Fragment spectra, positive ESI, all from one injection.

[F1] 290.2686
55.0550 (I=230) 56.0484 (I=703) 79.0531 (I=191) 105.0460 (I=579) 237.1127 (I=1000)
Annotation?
Tentative composition C16H36NO3+. A better scan would help confirm this. Much of the strong signal is not assigned to this ion. RT 4.8 min.

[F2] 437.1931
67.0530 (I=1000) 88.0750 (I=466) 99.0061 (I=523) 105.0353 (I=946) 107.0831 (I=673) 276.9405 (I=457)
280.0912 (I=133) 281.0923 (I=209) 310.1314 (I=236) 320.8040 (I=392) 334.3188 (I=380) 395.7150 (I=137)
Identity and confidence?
Tentative composition C24H30NaO6+. A better scan would help confirm this. Much of the strong signal is not assigned to this ion. RT 4.8 min.

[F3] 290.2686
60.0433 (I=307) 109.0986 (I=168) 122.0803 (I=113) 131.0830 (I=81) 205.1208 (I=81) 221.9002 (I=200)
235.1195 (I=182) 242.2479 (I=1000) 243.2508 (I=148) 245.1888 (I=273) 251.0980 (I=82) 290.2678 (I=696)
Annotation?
Tentative composition C16H36NO3+. A better scan would help confirm this. RT 4.9 min.

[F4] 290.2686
55.0528 (I=160) 56.0495 (I=522) [C3H6N+] 57.0698 (I=150) [C4H9+] 83.0480 (I=243) 88.0751 (I=1000) [C4H10NO+] 124.9706 (I=149)
181.0662 (I=42) 187.8550 (I=125) 217.8392 (I=144)
What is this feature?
Likely formula C16H35NO3 ([M+H]+, ion C16H36NO3+). A better scan would help confirm this. RT 4.9 min.

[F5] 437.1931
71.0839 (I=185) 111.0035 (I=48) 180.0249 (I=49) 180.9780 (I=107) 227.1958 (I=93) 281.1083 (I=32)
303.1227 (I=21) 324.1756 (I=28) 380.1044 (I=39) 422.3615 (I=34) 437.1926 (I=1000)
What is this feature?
Tentative composition C24H30NaO6+. A better scan would help confirm this. RT 4.9 min.

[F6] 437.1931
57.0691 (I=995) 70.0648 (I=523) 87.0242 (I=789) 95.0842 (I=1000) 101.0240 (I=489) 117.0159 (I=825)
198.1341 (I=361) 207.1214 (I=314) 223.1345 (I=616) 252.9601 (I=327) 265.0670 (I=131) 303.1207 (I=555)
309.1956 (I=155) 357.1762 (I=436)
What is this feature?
Low-mass fragments fit 101.0240 C4H5O3+, 70.0648 C4H8N+, 57.0691 C4H9+. Often a marker: 70.0648 (proline immonium); isomers are possible. RT 4.9 min.

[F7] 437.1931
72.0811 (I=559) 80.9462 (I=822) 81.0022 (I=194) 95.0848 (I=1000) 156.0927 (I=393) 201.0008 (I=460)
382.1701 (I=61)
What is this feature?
Tentative composition C24H30NaO6+. A better scan would help confirm this. Much of the strong signal is not assigned to this ion. RT 4.9 min.

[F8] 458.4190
55.0525 (I=210) 59.0490 (I=191) [C3H7O+] 73.0296 (I=286) 79.0535 (I=387) [C6H7+] 84.0818 (I=250) 91.0539 (I=170) [C7H7+]
97.8545 (I=264) 98.0956 (I=1000) [C6H12N+] 116.1062 (I=943) [C6H14NO+] 147.0252 (I=236) 249.8300 (I=189) 298.8429 (I=512)
302.1041 (I=176)
Identity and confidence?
Likely formula C27H55NO4 ([M+H]+, ion C27H56NO4+). A better scan would help confirm this. RT 4.9 min.

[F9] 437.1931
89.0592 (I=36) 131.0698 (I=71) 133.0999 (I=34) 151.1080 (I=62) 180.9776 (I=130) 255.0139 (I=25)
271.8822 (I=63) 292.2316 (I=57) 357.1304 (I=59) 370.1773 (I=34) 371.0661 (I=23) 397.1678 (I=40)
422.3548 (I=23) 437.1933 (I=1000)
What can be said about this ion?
Tentative composition C24H30NaO6+. A better scan would help confirm this. RT 4.9 min.

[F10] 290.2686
55.0170 (I=425) [C3H3O+] 57.0709 (I=57) 58.0649 (I=773) [C3H8N+] 77.0394 (I=1000) [C6H5+] 92.0553 (I=626) 109.0307 (I=55)
180.0854 (I=476) 190.0784 (I=420) 235.0689 (I=465)
Annotation?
Tentative composition C16H36NO3+. RT 4.9 min.
Ranked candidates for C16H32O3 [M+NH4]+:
16-hydroxypalmitic acid, O=C(O)CCCCCCCCCCCCCCCO (30%)
something else (70%)

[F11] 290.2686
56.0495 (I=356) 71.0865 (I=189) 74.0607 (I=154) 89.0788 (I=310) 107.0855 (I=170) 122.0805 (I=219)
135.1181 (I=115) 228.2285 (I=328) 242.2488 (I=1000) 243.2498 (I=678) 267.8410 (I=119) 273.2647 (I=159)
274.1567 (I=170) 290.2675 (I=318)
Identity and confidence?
The ion is C16H36NO3+. A better scan would help confirm this. RT 4.9 min.

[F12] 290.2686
51.9392 (I=139) 56.0492 (I=57) [C3H6N+] 57.0527 (I=142) 57.0702 (I=218) [C4H9+] 58.0649 (I=61) [C3H8N+] 59.0679 (I=108)
68.0493 (I=218) [C4H6N+] 71.0836 (I=82) 74.0594 (I=126) [C3H8NO+] 88.0757 (I=1000) [C4H10NO+] 97.0633 (I=164) 118.0738 (I=125)
130.0378 (I=70) 277.1393 (I=122)
What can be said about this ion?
Tentative composition C16H36NO3+. RT 4.9 min.

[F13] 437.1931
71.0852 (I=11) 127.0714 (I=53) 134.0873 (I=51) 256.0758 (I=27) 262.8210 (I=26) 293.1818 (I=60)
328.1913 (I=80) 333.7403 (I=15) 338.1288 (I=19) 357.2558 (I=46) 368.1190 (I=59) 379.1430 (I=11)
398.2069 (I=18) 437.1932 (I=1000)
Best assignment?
Tentative composition C24H30NaO6+. A better scan would help confirm this. RT 4.9 min.

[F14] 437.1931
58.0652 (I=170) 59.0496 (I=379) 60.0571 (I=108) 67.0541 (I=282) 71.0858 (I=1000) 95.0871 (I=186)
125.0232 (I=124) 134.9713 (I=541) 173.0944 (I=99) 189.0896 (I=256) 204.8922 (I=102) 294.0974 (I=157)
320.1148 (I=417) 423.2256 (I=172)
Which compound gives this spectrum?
Tentative composition C24H30NaO6+. A better scan would help confirm this. RT 4.9 min.

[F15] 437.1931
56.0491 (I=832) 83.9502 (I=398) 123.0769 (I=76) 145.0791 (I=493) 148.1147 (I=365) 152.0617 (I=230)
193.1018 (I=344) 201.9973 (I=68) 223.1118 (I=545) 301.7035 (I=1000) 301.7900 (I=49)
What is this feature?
Tentative composition C24H30NaO6+. A better scan would help confirm this. Much of the strong signal is not assigned to this ion. RT 4.9 min.

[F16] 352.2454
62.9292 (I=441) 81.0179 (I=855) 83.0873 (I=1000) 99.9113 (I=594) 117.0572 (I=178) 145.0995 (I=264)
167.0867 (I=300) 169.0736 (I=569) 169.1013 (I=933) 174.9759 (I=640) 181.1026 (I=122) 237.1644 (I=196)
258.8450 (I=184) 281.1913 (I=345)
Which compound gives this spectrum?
Unassigned. RT 4.9 min.

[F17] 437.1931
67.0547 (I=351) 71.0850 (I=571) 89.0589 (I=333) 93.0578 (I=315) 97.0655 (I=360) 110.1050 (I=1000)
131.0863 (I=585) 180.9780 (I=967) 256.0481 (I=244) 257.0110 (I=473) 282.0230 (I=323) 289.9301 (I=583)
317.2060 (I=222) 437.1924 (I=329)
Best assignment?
Tentative composition C24H30NaO6+. A better scan would help confirm this. Much of the strong signal is not assigned to this ion. RT 4.9 min.

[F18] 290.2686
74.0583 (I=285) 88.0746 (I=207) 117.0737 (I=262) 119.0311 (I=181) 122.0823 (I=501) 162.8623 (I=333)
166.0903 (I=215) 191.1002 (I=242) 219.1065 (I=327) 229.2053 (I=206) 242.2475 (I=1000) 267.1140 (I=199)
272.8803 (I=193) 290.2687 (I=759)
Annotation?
Tentative composition C16H36NO3+. RT 4.9 min.

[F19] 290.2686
52.0197 (I=178) 57.0344 (I=352) [C3H5O+] 57.0696 (I=935) [C4H9+] 74.0592 (I=688) [C3H8NO+] 83.0486 (I=379) [C5H7O+] 88.0751 (I=1000) [C4H10NO+]
89.0719 (I=60) 120.0799 (I=319) 152.0155 (I=139) 185.0838 (I=172) 199.1086 (I=103) 201.0355 (I=150)
What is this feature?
Tentative composition C16H36NO3+. RT 4.9 min.

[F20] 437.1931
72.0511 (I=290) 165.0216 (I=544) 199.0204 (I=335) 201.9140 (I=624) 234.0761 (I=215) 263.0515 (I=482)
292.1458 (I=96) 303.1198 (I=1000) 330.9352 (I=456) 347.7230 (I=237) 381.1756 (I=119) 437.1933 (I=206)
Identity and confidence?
Tentative composition C24H30NaO6+. A better scan would help confirm this. RT 5.0 min.

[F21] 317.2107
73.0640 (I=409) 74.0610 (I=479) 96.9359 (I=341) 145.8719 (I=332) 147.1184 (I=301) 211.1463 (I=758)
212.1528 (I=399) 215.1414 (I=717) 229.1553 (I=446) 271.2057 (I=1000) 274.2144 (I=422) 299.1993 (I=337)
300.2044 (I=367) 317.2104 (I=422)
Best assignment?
Likely formula C20H28O3 ([M+H]+, ion C20H29O3+). Much of the strong signal is not assigned to this ion. RT 5.0 min.

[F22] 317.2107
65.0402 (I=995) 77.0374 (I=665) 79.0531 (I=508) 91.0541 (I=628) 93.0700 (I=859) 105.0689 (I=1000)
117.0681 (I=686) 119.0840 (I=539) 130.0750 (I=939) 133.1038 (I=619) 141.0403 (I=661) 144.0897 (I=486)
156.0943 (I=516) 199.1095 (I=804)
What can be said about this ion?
Tentative composition C20H29O3+. Much of the strong signal is not assigned to this ion. RT 5.0 min.

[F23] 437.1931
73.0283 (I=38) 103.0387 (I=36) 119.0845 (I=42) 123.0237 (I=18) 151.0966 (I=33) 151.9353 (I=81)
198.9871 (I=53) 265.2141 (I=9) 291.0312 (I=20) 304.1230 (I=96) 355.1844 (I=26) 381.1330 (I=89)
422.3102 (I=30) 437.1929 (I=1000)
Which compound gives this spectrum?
Tentative composition C24H30NaO6+. A better scan would help confirm this. RT 5.0 min.

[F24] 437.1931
57.0695 (I=1000) [C4H9+] 71.0858 (I=721) [C5H11+] 89.0595 (I=917) 133.0844 (I=370) 140.1045 (I=595) 170.9515 (I=46)
216.0584 (I=316) 273.8034 (I=219) 284.2418 (I=90) 321.1024 (I=141)
Identity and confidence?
Tentative composition C24H30NaO6+. A better scan would help confirm this. RT 5.0 min.

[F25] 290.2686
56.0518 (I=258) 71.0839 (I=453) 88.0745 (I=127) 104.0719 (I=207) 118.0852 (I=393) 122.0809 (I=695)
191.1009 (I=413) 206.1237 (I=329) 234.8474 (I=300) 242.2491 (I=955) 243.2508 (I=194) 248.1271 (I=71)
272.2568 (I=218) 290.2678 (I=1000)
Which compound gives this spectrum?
Likely formula C16H35NO3 ([M+H]+, ion C16H36NO3+). RT 5.0 min.

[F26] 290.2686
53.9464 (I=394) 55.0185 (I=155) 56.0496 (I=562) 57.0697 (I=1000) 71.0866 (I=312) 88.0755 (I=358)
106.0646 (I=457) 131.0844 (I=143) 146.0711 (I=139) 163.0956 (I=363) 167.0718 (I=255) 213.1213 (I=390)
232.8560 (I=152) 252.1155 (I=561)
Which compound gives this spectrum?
Tentative composition C16H36NO3+. RT 5.0 min.

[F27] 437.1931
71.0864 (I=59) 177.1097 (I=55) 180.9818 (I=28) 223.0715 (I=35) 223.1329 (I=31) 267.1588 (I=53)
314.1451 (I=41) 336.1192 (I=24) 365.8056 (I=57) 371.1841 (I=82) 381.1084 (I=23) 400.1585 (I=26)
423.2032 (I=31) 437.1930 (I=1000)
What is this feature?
Tentative composition C24H30NaO6+. A better scan would help confirm this. RT 5.0 min.

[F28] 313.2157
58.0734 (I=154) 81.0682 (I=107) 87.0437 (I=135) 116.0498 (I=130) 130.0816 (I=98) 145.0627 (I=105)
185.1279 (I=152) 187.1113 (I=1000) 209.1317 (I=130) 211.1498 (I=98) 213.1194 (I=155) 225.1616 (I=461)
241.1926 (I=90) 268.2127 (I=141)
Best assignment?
Likely formula C21H28O2 ([M+H]+, ion C21H29O2+). RT 5.0 min.

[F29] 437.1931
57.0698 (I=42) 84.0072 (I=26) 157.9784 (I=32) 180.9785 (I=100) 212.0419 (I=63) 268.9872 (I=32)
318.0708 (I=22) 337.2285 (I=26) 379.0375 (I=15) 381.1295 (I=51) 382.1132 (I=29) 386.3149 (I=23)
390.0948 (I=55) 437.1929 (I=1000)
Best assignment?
Tentative composition C24H30NaO6+. A better scan would help confirm this. RT 5.0 min.

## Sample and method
Organism or sample type: Tunicata
Acquired on: 6545 Q-TOF LC/MS
Preparation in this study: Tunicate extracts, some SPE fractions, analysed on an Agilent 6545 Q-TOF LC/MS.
Method: Agilent 6545 Q-TOF LC/MS
Material: tunicate
Project: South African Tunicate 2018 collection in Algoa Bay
